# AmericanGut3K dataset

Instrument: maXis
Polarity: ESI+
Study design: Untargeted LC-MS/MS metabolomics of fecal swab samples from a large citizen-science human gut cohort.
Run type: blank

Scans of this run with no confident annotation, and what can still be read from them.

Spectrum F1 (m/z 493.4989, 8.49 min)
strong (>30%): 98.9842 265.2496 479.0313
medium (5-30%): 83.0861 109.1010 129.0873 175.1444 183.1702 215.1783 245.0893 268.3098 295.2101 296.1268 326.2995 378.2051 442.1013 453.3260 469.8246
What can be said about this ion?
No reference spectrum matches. No confident formula. Low-mass fragments fit 109.1010 C8H13+, 83.0861 C6H11+.

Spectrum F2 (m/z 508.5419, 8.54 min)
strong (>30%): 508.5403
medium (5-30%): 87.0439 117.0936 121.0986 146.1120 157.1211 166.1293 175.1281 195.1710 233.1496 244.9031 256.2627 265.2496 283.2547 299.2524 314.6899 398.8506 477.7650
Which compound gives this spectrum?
Best ion formula, uncertain: C34H70NO+. This scan alone may not settle the call.

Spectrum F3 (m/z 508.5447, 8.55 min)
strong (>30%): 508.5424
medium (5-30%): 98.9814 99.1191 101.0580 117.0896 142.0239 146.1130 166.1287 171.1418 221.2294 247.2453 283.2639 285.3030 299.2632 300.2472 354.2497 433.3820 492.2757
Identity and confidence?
Best ion formula, uncertain: C34H70NO+. This scan alone may not settle the call.

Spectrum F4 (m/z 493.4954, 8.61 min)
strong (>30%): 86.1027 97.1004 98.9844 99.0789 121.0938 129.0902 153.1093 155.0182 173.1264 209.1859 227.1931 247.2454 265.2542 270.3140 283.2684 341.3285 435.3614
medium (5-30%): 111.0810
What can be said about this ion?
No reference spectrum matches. No confident formula. Low-mass fragments fit 111.0810 C7H11O+, 97.1004 C7H13+.

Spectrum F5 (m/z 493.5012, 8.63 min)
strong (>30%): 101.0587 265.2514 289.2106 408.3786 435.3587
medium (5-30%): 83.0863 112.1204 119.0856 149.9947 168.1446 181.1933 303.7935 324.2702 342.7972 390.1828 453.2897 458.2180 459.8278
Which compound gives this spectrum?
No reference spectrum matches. No confident formula. Low-mass fragments fit 119.0856 C9H11+, 83.0863 C6H11+.

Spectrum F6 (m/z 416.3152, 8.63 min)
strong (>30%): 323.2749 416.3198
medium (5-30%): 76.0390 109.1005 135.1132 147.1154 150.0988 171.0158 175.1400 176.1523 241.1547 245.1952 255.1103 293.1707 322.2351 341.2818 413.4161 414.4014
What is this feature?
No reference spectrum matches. No confident formula. Mass differences fit C2H5NO2 to 341.2818. Low-mass fragments fit 109.1005 C8H13+, 76.0390 C2H6NO2+.

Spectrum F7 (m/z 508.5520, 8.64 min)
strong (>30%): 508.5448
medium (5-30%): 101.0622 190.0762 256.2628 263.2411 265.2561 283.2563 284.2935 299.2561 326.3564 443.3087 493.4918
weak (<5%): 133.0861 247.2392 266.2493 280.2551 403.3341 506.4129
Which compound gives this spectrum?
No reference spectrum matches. No confident formula. Low-mass fragments fit 133.0861 C6H13O3+. Often a marker: 133.0861 (polyethylene glycol unit); isomers are possible.

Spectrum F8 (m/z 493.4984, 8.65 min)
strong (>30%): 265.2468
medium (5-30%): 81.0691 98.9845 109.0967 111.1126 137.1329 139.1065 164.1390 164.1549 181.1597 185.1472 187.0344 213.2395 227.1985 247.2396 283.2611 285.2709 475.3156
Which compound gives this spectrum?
Best ion formula, uncertain: C33H65O2+. Much of the strong signal is not assigned to this ion.

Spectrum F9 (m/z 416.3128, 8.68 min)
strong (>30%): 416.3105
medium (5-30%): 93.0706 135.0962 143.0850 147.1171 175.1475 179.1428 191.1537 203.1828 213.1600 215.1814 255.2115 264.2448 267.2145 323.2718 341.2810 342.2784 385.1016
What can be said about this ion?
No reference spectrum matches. No confident formula. Mass differences fit C2H5NO2 to 341.2810. Low-mass fragments fit 147.1171 C11H15+, 143.0850 C11H11+, 93.0706 C7H9+.

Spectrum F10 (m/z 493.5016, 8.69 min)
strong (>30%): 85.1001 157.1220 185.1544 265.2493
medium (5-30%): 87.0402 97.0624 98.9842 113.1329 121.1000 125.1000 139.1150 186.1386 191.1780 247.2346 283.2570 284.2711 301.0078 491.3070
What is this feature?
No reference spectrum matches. No confident formula. Low-mass fragments fit 113.1329 C8H17+, 85.1001 C6H13+.

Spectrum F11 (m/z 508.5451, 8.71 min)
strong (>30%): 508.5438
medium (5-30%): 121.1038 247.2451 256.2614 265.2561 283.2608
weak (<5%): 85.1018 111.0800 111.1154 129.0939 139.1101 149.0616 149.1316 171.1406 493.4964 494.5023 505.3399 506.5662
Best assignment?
Best ion formula, uncertain: C34H70NO+. This scan alone may not settle the call.

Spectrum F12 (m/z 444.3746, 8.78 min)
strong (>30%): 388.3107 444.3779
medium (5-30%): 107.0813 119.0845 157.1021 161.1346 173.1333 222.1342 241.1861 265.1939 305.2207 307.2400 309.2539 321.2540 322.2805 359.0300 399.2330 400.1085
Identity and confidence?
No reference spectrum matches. No confident formula. Mass differences fit C4H8 to 388.3107. Low-mass fragments fit 119.0845 C9H11+, 107.0813 C3H11N2O2+.

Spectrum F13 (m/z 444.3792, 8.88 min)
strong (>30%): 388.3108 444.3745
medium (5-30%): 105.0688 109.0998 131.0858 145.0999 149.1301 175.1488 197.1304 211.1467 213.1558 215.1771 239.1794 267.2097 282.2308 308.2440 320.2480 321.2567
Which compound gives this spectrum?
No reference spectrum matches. No confident formula. Low-mass fragments fit 131.0858 C10H11+.

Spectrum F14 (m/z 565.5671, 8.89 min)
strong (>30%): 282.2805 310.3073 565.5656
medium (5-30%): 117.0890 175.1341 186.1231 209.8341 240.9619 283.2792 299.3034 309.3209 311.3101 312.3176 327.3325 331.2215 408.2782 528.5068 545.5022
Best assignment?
Best ion formula, uncertain: C36H73N2O2+. Much of the strong signal is not assigned to this ion.

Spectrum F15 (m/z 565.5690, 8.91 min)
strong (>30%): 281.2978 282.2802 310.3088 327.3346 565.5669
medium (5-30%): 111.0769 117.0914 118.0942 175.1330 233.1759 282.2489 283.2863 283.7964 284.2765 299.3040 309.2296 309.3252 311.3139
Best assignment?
Tentatively N-[2-(hexadecanoylamino)ethyl]octadecanamide, CCCCCCCCCCCCCCCCCC(=O)NCCNC(=O)CCCCCCCCCCCCCCC or a related isomer (C36H72N2O2, [M+H]+).
Fragment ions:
  117.0914 = C6H13O2+
  282.2802 = C18H36NO+
  299.3040 = C18H39N2O+
  309.3252 = C20H41N2+
  310.3088 = C20H40NO+
  327.3346 = C20H43N2O+
  565.5669 = C36H73N2O2+ (precursor)
Candidates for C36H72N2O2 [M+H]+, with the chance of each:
  N-[2-(hexadecanoylamino)ethyl]octadecanamide, CCCCCCCCCCCCCCCCCC(=O)NCCNC(=O)CCCCCCCCCCCCCCC (69%)
  none of these (31%)
